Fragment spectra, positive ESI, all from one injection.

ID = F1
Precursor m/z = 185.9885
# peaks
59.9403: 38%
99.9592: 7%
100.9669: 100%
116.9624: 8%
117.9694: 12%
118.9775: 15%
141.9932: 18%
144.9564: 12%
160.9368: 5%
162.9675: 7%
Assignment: Reads as inorganic or metal-containing ion. The spectrum may be mixed. Observed at 62 s. Collision energy 50.

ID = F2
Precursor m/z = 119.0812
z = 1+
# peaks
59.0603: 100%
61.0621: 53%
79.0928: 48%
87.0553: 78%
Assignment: Ion C4H11N2O2+, likely [M+H]+ of C4H10N2O2; structure open. Observed at 83 s. Collision energy 50.
Assigned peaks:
59.0603 C2H7N2+ (loss of C2H4O2)
87.0553 C3H7N2O+ (loss of CH4O)

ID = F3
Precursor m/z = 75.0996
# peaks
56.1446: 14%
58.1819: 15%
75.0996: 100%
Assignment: The ion is C4H12N+. What was isolated is the M+1 isotope of that ion. Observed at 92 s. Collision energy 50.

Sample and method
Acquired on: Thermo Orbitrap Exploris 240
Run type: blank
Dataset: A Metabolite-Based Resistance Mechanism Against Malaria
